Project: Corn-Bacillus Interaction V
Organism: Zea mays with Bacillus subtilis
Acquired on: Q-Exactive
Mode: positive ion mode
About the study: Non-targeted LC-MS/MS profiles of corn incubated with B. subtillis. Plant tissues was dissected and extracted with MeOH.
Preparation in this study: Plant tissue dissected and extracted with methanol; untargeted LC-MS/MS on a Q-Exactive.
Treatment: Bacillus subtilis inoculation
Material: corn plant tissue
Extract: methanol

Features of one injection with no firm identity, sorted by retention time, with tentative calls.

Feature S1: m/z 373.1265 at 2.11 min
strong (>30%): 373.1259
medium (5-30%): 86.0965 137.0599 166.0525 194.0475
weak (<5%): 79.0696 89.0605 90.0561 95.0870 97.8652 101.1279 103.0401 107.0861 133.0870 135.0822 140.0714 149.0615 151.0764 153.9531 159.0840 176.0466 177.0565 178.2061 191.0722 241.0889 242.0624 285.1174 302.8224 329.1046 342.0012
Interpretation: Small ions: 140.0714 C7H10NO2+, 107.0861 C8H11+, 89.0605 C4H9O2+, 86.0965 C5H12N+.

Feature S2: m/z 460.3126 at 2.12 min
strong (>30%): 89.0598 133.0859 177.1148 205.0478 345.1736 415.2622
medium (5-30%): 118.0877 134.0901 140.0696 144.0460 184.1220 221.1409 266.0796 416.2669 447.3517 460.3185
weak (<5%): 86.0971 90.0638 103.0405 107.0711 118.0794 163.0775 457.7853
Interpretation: Peaks explained: 133.0859 C6H13O3+, 107.0711 C4H11O3+, 89.0598 C4H9O2+. Ion formula probably C20H46NO10+. Estimated probability 0.79.

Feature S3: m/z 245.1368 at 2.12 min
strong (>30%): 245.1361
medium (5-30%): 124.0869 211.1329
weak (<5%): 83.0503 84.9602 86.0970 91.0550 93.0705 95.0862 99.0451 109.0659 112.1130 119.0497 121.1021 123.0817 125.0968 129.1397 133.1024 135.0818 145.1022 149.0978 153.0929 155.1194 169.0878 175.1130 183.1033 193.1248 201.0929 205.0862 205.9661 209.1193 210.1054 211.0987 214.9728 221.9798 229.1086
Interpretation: Small ions: 124.0869 C6H10N3+, 95.0862 C7H11+, 93.0705 C7H9+, 91.0550 C7H7+, 86.0970 C5H12N+.

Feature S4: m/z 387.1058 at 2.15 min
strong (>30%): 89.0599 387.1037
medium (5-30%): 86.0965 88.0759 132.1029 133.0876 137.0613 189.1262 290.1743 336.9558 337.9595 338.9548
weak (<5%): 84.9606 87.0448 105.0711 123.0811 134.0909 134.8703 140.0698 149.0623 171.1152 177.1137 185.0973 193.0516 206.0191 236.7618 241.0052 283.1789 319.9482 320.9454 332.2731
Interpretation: Small ions: 123.0811 C8H11O+, 89.0599 C4H9O2+, 88.0759 C4H10NO+, 87.0448 C4H7O2+, 86.0965 C5H12N+.

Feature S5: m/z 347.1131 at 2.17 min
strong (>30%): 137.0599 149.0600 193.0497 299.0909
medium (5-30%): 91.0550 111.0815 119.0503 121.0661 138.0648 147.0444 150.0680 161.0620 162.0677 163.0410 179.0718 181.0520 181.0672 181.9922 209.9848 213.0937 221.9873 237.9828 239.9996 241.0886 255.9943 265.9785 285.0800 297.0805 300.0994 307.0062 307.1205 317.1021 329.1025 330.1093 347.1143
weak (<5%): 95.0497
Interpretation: Peaks explained: 329.1025 C18H17O6+, 299.0909 C17H15O5+, 193.0497 C10H9O4+, 149.0600 C9H9O2+, 147.0444 C9H7O2+, 137.0599 C8H9O2+. The ion is C18H19O7+. Estimated probability 1.00.
Structure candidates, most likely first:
  guaiacylglycerol-beta-vanillic acid ether, COc1cc(C(O)C(CO)Oc2ccc(C(=O)O)cc2OC)ccc1O as [M+H-H2O]+ 27%
  COc1cc(C2Oc3cc(C=O)cc(OC)c3OC2CO)ccc1O as [M+H]+ 5%
  COc1cc(C2Oc3c(OC)cc(C(=O)O)cc3C2CO)ccc1O as [M+H]+ 5%
  none of these 63%

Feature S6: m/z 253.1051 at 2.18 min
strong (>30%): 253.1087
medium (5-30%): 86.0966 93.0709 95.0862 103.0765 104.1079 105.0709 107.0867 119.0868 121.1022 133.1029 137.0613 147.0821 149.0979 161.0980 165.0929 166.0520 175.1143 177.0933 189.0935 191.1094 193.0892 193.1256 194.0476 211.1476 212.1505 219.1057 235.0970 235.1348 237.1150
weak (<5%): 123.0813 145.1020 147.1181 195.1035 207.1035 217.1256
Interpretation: Small ions: 123.0813 C8H11O+, 95.0862 C7H11+, 86.0966 C5H12N+.

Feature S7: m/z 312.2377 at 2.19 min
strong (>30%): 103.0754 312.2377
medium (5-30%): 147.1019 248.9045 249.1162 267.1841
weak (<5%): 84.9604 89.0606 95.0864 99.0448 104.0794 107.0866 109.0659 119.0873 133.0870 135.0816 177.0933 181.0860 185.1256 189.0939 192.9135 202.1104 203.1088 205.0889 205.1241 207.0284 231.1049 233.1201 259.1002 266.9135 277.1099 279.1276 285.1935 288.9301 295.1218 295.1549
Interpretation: Small ions: 103.0754 C5H11O2+, 99.0448 C5H7O2+.

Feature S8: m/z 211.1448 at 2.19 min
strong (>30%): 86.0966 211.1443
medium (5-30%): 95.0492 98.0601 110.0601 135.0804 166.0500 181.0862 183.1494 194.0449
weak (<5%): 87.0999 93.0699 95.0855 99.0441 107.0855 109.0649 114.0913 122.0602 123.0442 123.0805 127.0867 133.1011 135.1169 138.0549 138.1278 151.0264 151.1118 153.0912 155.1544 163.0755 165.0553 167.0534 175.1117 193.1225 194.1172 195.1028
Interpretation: Peaks explained: 183.1494 C10H19N2O+, 98.0601 C5H8NO+, 86.0966 C5H12N+. Likely formula C11H18N2O2 ([M+H]+, ion C11H19N2O2+). Estimated probability 0.75.

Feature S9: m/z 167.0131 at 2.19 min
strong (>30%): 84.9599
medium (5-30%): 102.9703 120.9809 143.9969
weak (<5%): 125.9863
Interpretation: Reads as inorganic or metal-containing ion. Estimated probability 0.80.

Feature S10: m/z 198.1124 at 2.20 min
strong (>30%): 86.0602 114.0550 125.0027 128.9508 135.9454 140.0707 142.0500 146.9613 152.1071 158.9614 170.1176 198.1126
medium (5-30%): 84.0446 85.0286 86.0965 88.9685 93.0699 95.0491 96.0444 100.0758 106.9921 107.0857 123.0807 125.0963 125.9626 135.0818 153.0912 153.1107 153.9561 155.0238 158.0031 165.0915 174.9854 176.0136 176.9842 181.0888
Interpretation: Ion formula probably C10H16NO3+. The call may need more than this one scan. Estimated probability 0.66.

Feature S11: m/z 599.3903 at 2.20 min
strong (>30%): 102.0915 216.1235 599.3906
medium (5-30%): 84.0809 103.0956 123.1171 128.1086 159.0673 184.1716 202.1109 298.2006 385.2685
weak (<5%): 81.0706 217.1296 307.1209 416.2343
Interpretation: Small ions: 123.1171 C9H15+, 102.0915 C5H12NO+, 84.0809 C5H10N+.

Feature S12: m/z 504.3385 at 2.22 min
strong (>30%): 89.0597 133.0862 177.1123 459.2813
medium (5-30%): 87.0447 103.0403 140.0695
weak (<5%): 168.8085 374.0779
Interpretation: Fragment formulas: 459.2813 C20H43O11+, 177.1123 C8H17O4+, 133.0862 C6H13O3+, 89.0597 C4H9O2+, 87.0447 C4H7O2+. [M+NH4]+ of C22H46O11; best candidate, uncertain: CCOCCOCCOCCOCCOCCOCCOCCOCCOCCOCCO. Likely class: Organooxygen compounds. Estimated probability 0.63.
Structure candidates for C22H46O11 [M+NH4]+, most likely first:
  CCOCCOCCOCCOCCOCCOCCOCCOCCOCCOCCO 63%
  OCCOCCOCCOCCOCCCCOCCOCCOCCOCCOCCO 3%
  none of these 34%

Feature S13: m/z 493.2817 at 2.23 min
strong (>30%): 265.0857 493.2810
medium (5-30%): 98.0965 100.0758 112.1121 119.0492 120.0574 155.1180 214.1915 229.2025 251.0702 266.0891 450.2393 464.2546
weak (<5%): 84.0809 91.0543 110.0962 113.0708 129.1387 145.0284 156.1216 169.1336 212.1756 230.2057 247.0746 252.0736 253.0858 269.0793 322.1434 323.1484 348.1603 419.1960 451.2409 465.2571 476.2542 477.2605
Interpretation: Assigned ions: 265.0857 C17H13O3+, 251.0702 C16H11O3+, 229.2025 C11H25N4O+, 155.1180 C8H15N2O+. [M+H]+ of C28H36N4O4; a weak lead is O=C1C2c3cc(ccc3OC2c2ccc(O)cc2)C2CC(O)=NCCCN1CCCCNCCCN2 or something close to it. Estimated probability 0.52.
Structure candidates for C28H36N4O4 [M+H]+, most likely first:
  O=C1C2c3cc(ccc3OC2c2ccc(O)cc2)C2CC(O)=NCCCN1CCCCNCCCN2 35%
  O=C1CC2NCCCNCCCCN(CCCN1)C(=O)C=Cc1ccc(O)c(c1)Oc1ccc2cc1 12%
  O=C1CC2NCCCNCCCCN(CCCN1)C(=O)C1c3c(cccc32)OC1c1ccc(O)cc1 11%
  O=C1CC2NCCCCNCCCN(CCCN1)C(=O)C1c3cc2ccc3OC1c1ccc(O)cc1 6%
  none of these 36%

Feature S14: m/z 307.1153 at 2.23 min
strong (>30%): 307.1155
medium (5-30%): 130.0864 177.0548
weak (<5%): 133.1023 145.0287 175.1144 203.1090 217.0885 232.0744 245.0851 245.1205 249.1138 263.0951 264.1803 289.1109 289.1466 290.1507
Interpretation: Ion formula probably C14H20NaO6+. This scan alone may not settle the call.

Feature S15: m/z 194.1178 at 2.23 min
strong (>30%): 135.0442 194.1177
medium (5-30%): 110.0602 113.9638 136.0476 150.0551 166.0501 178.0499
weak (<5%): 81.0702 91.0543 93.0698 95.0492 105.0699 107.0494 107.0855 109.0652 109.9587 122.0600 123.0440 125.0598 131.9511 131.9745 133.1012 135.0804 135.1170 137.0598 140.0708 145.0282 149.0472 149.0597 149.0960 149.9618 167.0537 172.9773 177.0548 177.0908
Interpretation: Main product ions: 150.0551 C8H8NO2+, 137.0598 C8H9O2+, 135.0442 C8H7O2+, 110.0602 C6H8NO+, 107.0494 C7H7O+, 95.0492 C6H7O+. Likely formula C11H15NO2 ([M+H]+, ion C11H16NO2+). Estimated probability 0.71.

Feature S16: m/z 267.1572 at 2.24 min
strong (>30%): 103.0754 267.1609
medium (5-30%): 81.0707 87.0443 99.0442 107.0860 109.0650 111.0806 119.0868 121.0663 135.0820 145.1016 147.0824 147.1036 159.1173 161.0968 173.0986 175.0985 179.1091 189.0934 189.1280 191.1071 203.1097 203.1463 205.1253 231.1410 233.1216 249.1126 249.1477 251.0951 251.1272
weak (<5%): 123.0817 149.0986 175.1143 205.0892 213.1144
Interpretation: Small ions: 111.0806 C7H11O+, 103.0754 C5H11O2+, 99.0442 C5H7O2+, 87.0443 C4H7O2+, 81.0707 C6H9+.
